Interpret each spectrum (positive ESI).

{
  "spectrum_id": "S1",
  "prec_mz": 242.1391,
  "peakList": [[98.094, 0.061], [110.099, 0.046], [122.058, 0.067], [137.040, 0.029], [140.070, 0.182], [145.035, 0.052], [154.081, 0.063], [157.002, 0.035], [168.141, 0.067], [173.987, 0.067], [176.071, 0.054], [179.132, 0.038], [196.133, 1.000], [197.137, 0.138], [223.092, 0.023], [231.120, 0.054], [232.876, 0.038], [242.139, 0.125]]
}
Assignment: Tentative composition C12H20NO4+. RT = 287 s

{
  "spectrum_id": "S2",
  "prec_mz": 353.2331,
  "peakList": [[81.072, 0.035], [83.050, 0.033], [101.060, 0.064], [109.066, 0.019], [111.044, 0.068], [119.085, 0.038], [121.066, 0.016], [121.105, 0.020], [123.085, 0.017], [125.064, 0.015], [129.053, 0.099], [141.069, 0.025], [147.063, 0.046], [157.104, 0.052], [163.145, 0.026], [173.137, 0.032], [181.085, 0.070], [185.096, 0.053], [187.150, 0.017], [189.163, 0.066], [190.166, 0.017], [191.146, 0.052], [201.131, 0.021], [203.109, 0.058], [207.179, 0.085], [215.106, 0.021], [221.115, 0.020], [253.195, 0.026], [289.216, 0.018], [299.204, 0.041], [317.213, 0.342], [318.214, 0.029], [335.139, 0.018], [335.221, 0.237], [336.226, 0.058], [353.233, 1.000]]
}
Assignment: The ion is C20H33O5+. A better scan would help confirm this. RT = 313 s

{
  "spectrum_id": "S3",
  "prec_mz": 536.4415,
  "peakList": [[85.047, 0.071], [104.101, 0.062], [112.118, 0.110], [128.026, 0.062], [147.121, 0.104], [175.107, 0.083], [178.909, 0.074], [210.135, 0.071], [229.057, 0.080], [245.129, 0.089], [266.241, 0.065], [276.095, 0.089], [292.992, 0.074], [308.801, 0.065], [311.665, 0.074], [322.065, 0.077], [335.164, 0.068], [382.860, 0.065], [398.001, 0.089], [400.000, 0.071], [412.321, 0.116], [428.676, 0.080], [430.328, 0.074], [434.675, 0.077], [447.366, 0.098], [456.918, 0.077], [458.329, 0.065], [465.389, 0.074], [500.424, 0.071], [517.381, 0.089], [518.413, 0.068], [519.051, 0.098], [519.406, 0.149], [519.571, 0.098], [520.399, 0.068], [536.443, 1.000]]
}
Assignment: Tentative composition C31H58N3O4+. A better scan would help confirm this. RT = 299 s

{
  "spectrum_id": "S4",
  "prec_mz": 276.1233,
  "peakList": [[91.054, 0.090, "C7H7+"], [92.058, 0.034], [130.067, 0.048], [132.004, 0.022], [135.041, 0.032], [151.985, 0.032], [155.058, 0.044], [167.090, 0.062], [173.087, 0.038], [174.076, 0.066, "C7H12NO4+"], [187.002, 0.046], [188.112, 0.058], [204.018, 0.040], [214.100, 0.044], [217.079, 0.040], [224.142, 0.040], [230.118, 1.000, "C14H16NO2+ (CH2O2 lost)"], [231.126, 0.288, "C14H17NO2+•"], [232.120, 0.038], [238.254, 0.076], [259.129, 0.034], [259.170, 0.040], [263.121, 0.062], [276.124, 0.484, "C15H18NO4+ precursor"]]
}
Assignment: Tentative composition C15H18NO4+. RT = 304 s

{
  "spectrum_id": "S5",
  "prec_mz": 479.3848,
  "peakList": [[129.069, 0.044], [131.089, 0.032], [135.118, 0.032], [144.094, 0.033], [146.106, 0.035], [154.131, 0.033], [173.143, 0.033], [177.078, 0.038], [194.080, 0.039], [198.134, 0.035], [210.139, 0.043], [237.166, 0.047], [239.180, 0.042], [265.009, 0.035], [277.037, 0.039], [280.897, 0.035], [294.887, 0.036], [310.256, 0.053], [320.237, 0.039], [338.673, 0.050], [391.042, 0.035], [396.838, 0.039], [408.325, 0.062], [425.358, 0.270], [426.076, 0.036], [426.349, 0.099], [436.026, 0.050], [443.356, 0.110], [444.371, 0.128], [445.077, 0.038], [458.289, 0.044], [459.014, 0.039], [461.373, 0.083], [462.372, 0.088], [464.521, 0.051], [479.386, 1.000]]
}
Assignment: Tentative composition C28H51N2O4+. RT = 326 s

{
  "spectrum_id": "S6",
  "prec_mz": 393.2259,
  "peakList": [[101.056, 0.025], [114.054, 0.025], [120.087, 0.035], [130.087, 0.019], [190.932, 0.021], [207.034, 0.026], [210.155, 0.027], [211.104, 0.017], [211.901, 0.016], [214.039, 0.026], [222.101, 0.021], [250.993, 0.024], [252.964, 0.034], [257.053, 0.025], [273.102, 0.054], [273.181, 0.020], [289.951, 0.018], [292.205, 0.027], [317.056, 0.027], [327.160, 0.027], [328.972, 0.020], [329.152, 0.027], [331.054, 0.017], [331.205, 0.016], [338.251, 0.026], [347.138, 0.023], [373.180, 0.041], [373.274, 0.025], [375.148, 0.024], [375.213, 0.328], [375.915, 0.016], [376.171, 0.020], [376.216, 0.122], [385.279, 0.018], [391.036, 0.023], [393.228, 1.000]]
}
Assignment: Tentative composition C20H34NaO6+. RT = 312 s

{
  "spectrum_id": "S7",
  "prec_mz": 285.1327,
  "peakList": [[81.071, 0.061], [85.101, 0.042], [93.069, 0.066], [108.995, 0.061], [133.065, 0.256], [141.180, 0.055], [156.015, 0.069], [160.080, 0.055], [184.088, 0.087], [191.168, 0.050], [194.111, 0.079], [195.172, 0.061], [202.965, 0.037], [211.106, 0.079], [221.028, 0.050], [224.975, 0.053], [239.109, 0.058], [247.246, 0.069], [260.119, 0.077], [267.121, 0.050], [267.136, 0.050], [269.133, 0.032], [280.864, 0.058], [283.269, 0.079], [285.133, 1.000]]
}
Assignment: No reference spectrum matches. Formula: undetermined. Small ions: 85.101 C6H13+, 81.071 C6H9+. RT = 255 s

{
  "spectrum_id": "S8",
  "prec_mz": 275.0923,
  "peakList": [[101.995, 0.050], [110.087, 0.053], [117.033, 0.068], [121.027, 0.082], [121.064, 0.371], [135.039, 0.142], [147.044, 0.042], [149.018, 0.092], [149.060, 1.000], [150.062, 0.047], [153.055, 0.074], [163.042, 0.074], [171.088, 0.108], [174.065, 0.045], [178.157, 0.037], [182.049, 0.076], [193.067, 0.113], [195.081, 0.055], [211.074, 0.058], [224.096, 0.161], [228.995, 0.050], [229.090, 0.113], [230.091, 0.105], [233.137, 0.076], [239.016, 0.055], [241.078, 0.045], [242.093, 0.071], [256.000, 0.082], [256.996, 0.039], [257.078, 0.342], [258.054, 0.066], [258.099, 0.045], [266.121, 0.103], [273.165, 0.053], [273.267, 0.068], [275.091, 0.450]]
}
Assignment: Tentative composition C15H15O5+. RT = 306 s

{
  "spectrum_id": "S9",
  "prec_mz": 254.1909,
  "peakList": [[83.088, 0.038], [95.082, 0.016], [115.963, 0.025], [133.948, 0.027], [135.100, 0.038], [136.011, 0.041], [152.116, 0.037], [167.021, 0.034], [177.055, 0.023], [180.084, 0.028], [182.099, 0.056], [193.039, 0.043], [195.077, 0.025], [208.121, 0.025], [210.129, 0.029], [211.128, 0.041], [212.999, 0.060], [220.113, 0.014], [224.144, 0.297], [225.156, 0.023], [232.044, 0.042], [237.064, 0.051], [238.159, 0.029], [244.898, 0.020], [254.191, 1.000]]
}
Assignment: Tentative composition C18H24N+. RT = 314 s

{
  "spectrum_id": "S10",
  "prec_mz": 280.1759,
  "peakList": [[95.051, 0.047], [113.061, 1.000, "C6H9O2+"], [114.051, 0.063], [130.052, 0.076], [134.012, 0.052], [141.050, 0.073], [141.098, 0.097], [149.020, 0.039], [151.146, 0.034], [171.001, 0.055], [182.987, 0.039], [183.151, 0.050], [185.097, 0.055], [189.123, 0.073], [201.983, 0.087], [204.947, 0.097], [210.062, 0.039], [230.997, 0.034], [239.042, 0.071], [243.018, 0.071], [250.925, 0.071], [253.899, 0.055], [261.076, 0.081], [263.157, 0.163], [263.236, 0.050], [264.151, 0.226], [270.083, 0.073], [274.918, 0.084], [276.110, 0.066]]
}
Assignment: C12H26NO6+; most likely C12H22O6 as [M+NH4]+. No structure assigned. A better scan would help confirm this. RT = 253 s.
Possible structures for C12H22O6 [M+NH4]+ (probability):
  C=C(C)C(=O)OCCOCCOCCOCCO: 0.13
  CC=CC(=O)OCCOCCOCCOCCO: 0.07
  O=C(OCCOCCOCCOCCO)C1CC1 (in silico): 0.04
  other: 0.76

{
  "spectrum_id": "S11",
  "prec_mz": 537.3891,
  "peakList": [[84.082, 0.045], [147.114, 0.056, "C6H15N2O2+"], [148.060, 0.035], [171.115, 0.019], [197.138, 0.031], [197.788, 0.025], [202.914, 0.021], [209.131, 0.026], [223.036, 0.021, "C9H7N2O5+"], [229.154, 0.030], [247.925, 0.021], [278.004, 0.019], [281.192, 0.019, "C20H25O+"], [296.216, 0.022], [319.242, 0.026, "C19H31N2O2+"], [324.973, 0.020], [335.948, 0.021], [337.252, 0.047, "C19H33N2O3+"], [338.257, 0.030, "C16H36NO6+"], [343.201, 0.027], [355.015, 0.021], [394.080, 0.025], [395.245, 0.034, "C22H35O6+"], [398.961, 0.021], [420.332, 0.023, "C22H46NO6+"], [446.984, 0.021], [483.357, 0.275, "C27H49NO6+•"], [484.360, 0.082], [493.191, 0.025], [498.487, 0.066], [498.771, 0.020], [501.369, 0.047, "C30H49N2O4+ (2 H2O lost)"], [519.382, 0.047, "C30H51N2O5+ (H2O lost)"], [520.380, 0.020], [535.549, 0.020], [537.390, 1.000, "C30H53N2O6+ precursor"]]
}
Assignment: C30H53N2O6+; most likely C30H52N2O6 as [M+H]+. No structure assigned. Likely class: Steroids and steroid derivatives. RT = 329 s.
Possible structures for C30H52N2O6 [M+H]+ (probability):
  Lys-CA, CC(CCC(=O)NC(CCCCN)C(=O)O)C1CCC2C3C(O)CC4CC(O)CCC4(C)C3CC(O)C12C: 0.21
  other: 0.79

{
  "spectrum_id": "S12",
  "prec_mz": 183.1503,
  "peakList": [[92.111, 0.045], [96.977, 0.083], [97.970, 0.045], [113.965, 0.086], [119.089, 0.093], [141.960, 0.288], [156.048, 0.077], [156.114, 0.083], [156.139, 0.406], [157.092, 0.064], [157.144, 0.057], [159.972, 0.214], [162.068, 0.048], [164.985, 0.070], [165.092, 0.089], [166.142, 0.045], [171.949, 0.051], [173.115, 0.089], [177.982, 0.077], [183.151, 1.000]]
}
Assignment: The ion is C10H19N2O+. A better scan would help confirm this. RT = 264 s

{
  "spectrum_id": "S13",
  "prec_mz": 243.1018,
  "peakList": [[95.055, 0.059], [105.072, 0.107], [107.049, 0.323, "C7H7O+"], [113.097, 0.043], [123.045, 0.949, "C7H7O2+"], [124.049, 0.059], [124.986, 0.020], [133.065, 0.646, "C9H9O+"], [149.057, 0.062], [150.096, 0.038], [168.986, 0.043], [170.997, 0.031], [175.075, 0.046], [202.057, 0.069], [203.104, 0.038], [221.033, 0.033], [224.164, 0.025], [226.172, 0.038], [231.088, 0.043], [243.103, 1.000, "C15H15O3+ precursor"]]
}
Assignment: C15H15O3+; most likely C15H14O3 as [M+H]+. No structure assigned. A better scan would help confirm this. RT = 323 s.
Possible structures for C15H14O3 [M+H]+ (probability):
  Equol, Oc1ccc(C2COc3cc(O)ccc3C2)cc1: 0.30
  3-(3-hydroxyphenyl)-3,4-dihydro-2H-1-benzopyran-7-ol, Oc1cccc(C2COc3cc(O)ccc3C2)c1: 0.03
  other: 0.67

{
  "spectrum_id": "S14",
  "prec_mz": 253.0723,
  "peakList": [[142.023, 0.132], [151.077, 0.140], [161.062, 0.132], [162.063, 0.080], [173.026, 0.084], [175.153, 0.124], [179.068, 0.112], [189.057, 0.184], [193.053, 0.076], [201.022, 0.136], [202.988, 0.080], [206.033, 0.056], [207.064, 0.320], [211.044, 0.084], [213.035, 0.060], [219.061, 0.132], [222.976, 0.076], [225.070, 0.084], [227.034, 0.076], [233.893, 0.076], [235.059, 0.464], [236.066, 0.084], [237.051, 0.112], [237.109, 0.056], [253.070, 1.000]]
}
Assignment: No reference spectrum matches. Formula: undetermined. Precursor loses C2H4O2 to 193.053, CH2O2 + H2O to 189.057. RT = 249 s

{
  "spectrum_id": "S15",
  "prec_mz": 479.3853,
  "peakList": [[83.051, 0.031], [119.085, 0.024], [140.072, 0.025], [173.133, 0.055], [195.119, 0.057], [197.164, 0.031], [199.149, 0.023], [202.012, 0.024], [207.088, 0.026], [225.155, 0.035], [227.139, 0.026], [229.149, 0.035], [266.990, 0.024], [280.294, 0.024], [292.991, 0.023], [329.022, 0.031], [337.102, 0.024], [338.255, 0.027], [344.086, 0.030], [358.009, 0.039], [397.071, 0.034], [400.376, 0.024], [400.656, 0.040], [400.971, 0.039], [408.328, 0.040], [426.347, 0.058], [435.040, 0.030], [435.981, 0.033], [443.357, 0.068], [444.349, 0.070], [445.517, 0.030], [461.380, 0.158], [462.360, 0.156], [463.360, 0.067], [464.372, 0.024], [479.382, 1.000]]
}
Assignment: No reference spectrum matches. Formula: undetermined. Precursor loses NH3 to 462.360, H2O + NH3 to 444.349. Small ions: 173.133 C13H17+, 140.072 C7H10NO2+. RT = 300 s

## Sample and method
Organism or sample type: Mus musculus
MS platform: maXis
Study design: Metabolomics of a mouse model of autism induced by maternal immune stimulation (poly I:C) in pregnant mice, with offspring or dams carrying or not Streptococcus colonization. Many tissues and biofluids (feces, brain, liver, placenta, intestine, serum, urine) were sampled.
Material: colon
Treatment: saline, Streptococcus
Project: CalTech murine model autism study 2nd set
